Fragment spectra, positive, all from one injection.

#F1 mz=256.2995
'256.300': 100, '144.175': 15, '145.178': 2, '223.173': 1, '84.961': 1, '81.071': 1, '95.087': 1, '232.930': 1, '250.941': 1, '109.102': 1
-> Ion formula C17H38N+; adduct and structure open. Class: Organonitrogen compounds. A better scan would help confirm this. Confidence 0.98. Retention time: 4.8 min.
Peak assignments: 256.300 C17H38N+ precursor; 144.175 C9H22N+

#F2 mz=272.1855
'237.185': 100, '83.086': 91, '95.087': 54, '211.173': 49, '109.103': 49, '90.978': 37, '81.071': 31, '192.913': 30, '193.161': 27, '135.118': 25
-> Best ion formula, uncertain: C14H26NO4+. A better scan would help confirm this. Much of the strong signal is not assigned to this ion. Retention time: 4.9 min.

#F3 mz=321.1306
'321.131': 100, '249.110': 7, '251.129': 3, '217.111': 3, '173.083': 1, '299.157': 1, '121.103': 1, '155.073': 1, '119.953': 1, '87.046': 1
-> Best ion formula, uncertain: C15H22NaO6+. A better scan would help confirm this. Confidence 0.69. Retention time: 4.9 min.
Peak assignments: 321.131 C15H22NaO6+ precursor; 251.129 C14H19O4+ loss of CH3NaO2; 249.110 C12H18NaO4+ loss of C3H4O2

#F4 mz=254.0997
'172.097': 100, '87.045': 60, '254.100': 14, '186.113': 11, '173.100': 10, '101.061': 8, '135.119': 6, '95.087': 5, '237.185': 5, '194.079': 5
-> [M+Na]+ of C10H17NO5; best candidate, uncertain: 2-[acetyl(2-acetyloxyethyl)amino]ethyl acetate, CC(=O)OCCN(CCOC(C)=O)C(C)=O. Confidence 0.62. Retention time: 4.9 min.
Possible structures for C10H17NO5 [M+Na]+ (probability): 62% 2-[acetyl(2-acetyloxyethyl)amino]ethyl acetate, CC(=O)OCCN(CCOC(C)=O)C(C)=O; 38% none of these
Peak assignments: 254.100 C10H17NNaO5+ precursor; 194.079 C8H13NNaO3+ loss of C2H4O2; 186.113 C9H16NO3+ loss of CHNaO2; 172.097 C8H14NO3+ loss of C2H3NaO2; 87.045 C4H7O2+

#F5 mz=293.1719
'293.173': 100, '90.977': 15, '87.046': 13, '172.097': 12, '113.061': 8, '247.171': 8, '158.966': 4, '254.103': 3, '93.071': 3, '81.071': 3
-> No formula scored well. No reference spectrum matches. Retention time: 4.9 min.

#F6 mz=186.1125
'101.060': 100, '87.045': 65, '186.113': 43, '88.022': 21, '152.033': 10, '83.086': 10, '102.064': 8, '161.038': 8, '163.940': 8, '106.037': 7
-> Best ion formula, uncertain: C9H16NO3+. Confidence 0.78. Retention time: 4.9 min.
Peak assignments: 186.113 C9H16NO3+ precursor; 101.060 C5H9O2+ loss of C4H7NO; 87.045 C4H7O2+ loss of C5H9NO; 83.086 C6H11+

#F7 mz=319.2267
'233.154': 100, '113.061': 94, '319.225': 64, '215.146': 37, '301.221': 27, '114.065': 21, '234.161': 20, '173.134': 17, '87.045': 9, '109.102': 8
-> Fragments with one fitting formula: 109.102 C8H13+, 87.045 C4H7O2+. No formula scored well. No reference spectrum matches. Retention time: 5.0 min.

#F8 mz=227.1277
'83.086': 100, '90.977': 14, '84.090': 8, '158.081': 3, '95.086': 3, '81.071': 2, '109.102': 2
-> Ion C12H19O4+, likely [M+H]+ of C12H18O4; structure open. A better scan would help confirm this. Confidence 0.91. Retention time: 5.0 min.
Peak assignments: 83.086 C6H11+

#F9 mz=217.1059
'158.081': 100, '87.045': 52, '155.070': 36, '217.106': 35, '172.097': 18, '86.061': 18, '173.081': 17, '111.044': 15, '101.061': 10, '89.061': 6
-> [M+Na]+ of C9H14N4O; best candidate, uncertain: Azimexon, CC(C)(N1CC1C#N)N1CC1C(N)=O. The call may need more than this one scan. Confidence 0.54. Retention time: 5.0 min.
Possible structures for C9H14N4O [M+Na]+ (probability): 54% Azimexon, CC(C)(N1CC1C#N)N1CC1C(N)=O; 46% none of these
Peak assignments: 217.106 C9H14N4NaO+ precursor; 173.081 C7H10N4Na+ loss of C2H4O; 158.081 C8H11N2Na+•; 86.061 C4H8NO+

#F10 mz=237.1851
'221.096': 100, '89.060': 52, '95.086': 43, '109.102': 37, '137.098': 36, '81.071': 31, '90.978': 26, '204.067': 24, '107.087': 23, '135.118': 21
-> Ion C15H25O2+, likely [M+H]+ of C15H24O2; structure open. Retention time: 5.0 min.

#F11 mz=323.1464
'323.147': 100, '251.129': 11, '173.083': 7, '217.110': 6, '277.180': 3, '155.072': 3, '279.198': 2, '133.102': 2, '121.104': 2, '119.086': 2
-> Fragments with one fitting formula: 133.102 C10H13+, 119.086 C9H11+. No formula scored well. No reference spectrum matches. Retention time: 5.0 min.

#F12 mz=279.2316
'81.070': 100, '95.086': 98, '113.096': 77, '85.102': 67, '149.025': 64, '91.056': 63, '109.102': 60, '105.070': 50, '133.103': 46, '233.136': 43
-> Fragments with one fitting formula: 113.096 C7H13O+, 109.102 C8H13+, 105.070 C8H9+, 95.086 C7H11+, 85.102 C6H13+, 81.070 C6H9+. Tentative formulas, best first: C18H31O2+ (score 0.30, explains 62%). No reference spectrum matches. Retention time: 5.1 min.

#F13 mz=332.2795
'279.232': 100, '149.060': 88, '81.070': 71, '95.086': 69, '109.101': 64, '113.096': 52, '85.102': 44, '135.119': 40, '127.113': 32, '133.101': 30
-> Ion C18H38NO4+, likely [M+NH4]+ of C18H34O4; structure open. Class: Fatty Acyls. Confidence 0.94. Retention time: 5.1 min.
Peak assignments: 279.232 C18H31O2+ loss of 2 H2O + NH3; 133.101 C10H13+; 113.096 C7H13O+; 109.101 C8H13+; 95.086 C7H11+; 85.102 C6H13+; 81.070 C6H9+

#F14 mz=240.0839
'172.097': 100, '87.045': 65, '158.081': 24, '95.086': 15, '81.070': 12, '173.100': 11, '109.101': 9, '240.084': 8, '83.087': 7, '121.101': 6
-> Ion C9H15NNaO5+, likely [M+Na]+ of C9H15NO5; structure open. This ion alone may not settle the call. Confidence 0.77. Retention time: 5.1 min.
Peak assignments: 240.084 C9H15NNaO5+ precursor; 172.097 C8H14NO3+ loss of CHNaO2; 158.081 C7H12NO3+ loss of C2H3NaO2; 109.101 C8H13+; 95.086 C7H11+; 87.045 C4H7O2+; 81.070 C6H9+

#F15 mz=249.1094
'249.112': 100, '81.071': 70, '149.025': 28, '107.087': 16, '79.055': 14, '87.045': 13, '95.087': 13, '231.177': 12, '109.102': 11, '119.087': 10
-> Best ion formula, uncertain: C12H18NaO4+. Confidence 0.59. Retention time: 5.1 min.
Peak assignments: 249.112 C12H18NaO4+ precursor; 119.087 C9H11+; 109.102 C8H13+; 107.087 C8H11+; 95.087 C7H11+; 87.045 C4H7O2+; 81.071 C6H9+; 79.055 C6H7+

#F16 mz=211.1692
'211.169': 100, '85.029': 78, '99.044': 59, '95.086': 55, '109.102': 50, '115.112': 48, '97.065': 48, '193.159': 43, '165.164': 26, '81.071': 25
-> Ion C13H23O2+, likely [M+H]+ of C13H22O2; structure open. Confidence 0.77. Retention time: 5.1 min.
Peak assignments: 211.169 C13H23O2+ precursor; 193.159 C13H21O+ loss of H2O; 165.164 C12H21+ loss of CH2O2; 115.112 C7H15O+ loss of C6H8O; 109.102 C8H13+; 99.044 C5H7O2+; 97.065 C6H9O+; 95.086 C7H11+; 85.029 C4H5O2+

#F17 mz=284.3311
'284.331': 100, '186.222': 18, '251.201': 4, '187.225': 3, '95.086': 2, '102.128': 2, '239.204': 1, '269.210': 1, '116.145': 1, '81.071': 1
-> Best ion formula, uncertain: C19H42N+. Confidence 0.77. Retention time: 5.1 min.
Peak assignments: 284.331 C19H42N+ precursor; 186.222 C12H28N+ loss of C7H14; 102.128 C6H16N+

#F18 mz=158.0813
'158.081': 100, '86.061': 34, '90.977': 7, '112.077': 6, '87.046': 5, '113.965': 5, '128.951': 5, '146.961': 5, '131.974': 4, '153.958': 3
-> Ion formula C7H12NO3+; adduct and structure open. A better scan would help confirm this. Retention time: 5.1 min.

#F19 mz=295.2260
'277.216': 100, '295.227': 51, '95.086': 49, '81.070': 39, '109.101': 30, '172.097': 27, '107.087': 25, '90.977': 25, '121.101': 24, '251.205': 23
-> Ion formula C18H31O3+; adduct and structure open. A better scan would help confirm this. Confidence 0.98. Retention time: 5.1 min.
Peak assignments: 295.227 C18H31O3+ precursor; 277.216 C18H29O2+ loss of H2O; 121.101 C9H13+; 109.101 C8H13+; 95.086 C7H11+; 81.070 C6H9+

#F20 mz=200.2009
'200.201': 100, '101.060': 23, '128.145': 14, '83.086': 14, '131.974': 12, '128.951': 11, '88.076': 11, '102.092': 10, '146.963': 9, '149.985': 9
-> Ion C12H26NO+, likely [M+H]+ of C12H25NO; structure open. Retention time: 5.1 min.

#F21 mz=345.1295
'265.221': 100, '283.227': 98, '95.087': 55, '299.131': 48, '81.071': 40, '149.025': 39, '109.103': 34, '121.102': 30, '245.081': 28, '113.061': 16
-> Fragments with one fitting formula: 121.102 C9H13+, 113.061 C6H9O2+. No formula scored well. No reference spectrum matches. Retention time: 5.2 min.

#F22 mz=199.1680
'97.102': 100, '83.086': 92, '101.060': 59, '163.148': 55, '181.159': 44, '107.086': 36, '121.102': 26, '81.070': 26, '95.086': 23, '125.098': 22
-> Ion C12H23O2+, likely [M+H]+ of C12H22O2; structure open. Confidence 0.80. Retention time: 5.2 min.
Peak assignments: 181.159 C12H21O+ loss of H2O; 163.148 C12H19+ loss of 2 H2O; 121.102 C9H13+ loss of C3H10O2; 107.086 C8H11+ loss of C4H12O2; 101.060 C5H9O2+ loss of C7H14; 97.102 C7H13+; 95.086 C7H11+; 83.086 C6H11+; 81.070 C6H9+

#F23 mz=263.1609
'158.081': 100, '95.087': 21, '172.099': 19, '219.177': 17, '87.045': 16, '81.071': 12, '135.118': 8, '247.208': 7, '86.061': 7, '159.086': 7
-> Best ion formula, uncertain: C11H23N2O5+. A better scan would help confirm this. Confidence 0.78. Retention time: 5.2 min.
Peak assignments: 172.099 C11H12N2+•; 158.081 C7H12NO3+; 135.118 C10H15+; 86.061 C4H8NO+; 81.071 C6H9+

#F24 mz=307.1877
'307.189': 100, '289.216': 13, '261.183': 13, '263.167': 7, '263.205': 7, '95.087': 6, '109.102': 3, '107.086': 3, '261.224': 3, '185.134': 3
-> Best ion formula, uncertain: C16H28NaO4+. This ion alone may not settle the call. Retention time: 5.2 min.

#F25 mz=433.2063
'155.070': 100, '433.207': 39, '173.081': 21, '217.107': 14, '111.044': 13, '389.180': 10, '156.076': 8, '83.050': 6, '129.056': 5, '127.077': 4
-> [M+H]+ of C20H32O10; best candidate, uncertain: 1,4,7,14,17,20-hexaoxacyclohexacosane-8,13,21,26-tetrone, O=C1CCCCC(=O)OCCOCCOC(=O)CCCCC(=O)OCCOCCO1. Confidence 0.67. Retention time: 5.2 min.
Possible structures for C20H32O10 [M+H]+ (probability): 67% 1,4,7,14,17,20-hexaoxacyclohexacosane-8,13,21,26-tetrone, O=C1CCCCC(=O)OCCOCCOC(=O)CCCCC(=O)OCCOCCO1; 33% none of these
Peak assignments: 433.207 C20H33O10+ precursor; 217.107 C10H17O5+; 173.081 C8H13O4+; 155.070 C8H11O3+; 111.044 C6H7O2+; 83.050 C5H7O+

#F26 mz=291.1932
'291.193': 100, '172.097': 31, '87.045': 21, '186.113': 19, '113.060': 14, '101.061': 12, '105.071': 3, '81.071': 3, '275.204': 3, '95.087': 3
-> Fragments with one fitting formula: 113.060 C6H9O2+, 95.087 C7H11+, 87.045 C4H7O2+. No formula scored well. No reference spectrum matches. Retention time: 5.2 min.

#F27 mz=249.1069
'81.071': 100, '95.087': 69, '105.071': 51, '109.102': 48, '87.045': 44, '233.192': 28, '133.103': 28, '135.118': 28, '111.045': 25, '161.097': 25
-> Fragments with one fitting formula: 135.118 C10H15+, 105.071 C8H9+. No formula scored well. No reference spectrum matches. Retention time: 5.2 min.

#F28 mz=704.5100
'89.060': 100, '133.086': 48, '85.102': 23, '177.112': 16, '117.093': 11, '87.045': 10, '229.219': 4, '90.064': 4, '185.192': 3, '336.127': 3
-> Fragments with one fitting formula: 89.060 C4H9O2+, 85.102 C6H13+. Possible markers: 89.060 (polyethylene glycol unit). Tentative formulas, best first: C33H76N3O8P2+ (score 0.36, explains 58%). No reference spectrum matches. Retention time: 5.2 min.

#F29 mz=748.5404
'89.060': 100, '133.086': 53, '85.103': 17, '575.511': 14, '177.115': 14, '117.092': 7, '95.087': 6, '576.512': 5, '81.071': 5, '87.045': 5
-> Ion C36H78NO14+, likely [M+NH4]+ of C36H74O14; structure open. A better scan would help confirm this. Confidence 0.73. Retention time: 5.2 min.
Possible structures for C36H74O14 [M+NH4]+ (probability): 35% CCCCCCCCCCOCCOCCOCCOCCOCCOCCOCCOCCOCCOCCOCCOCCOCCO; 65% none of these
Peak assignments: 177.115 C11H15NO+•; 133.086 C6H13O3+; 117.092 C6H13O2+; 95.087 C7H11+; 89.060 C4H9O2+; 87.045 C4H7O2+; 81.071 C6H9+

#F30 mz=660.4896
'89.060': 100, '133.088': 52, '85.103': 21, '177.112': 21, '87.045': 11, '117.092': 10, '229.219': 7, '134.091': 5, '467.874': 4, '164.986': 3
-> Ion C32H70NO12+, likely [M+NH4]+ of C32H66O12; structure open. Class: Organooxygen compounds. A better scan would help confirm this. Confidence 0.89. Retention time: 5.2 min.
Possible structures for C32H66O12 [M+NH4]+ (probability): 38% CCCCCCCCCCOCCOCCOCCOCCOCCOCCOCCOCCOCCOCCOCCO; 62% none of these
Peak assignments: 177.112 C8H17O4+; 117.092 C6H13O2+; 89.060 C4H9O2+; 87.045 C4H7O2+

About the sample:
Mass spectrometer: Q-Exactive
Study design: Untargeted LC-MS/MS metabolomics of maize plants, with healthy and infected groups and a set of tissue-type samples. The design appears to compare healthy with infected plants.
Sample metadata: run type: pooled QC; method: Q-Exactive LC-MS/MS
Dataset: 3D-Maize I
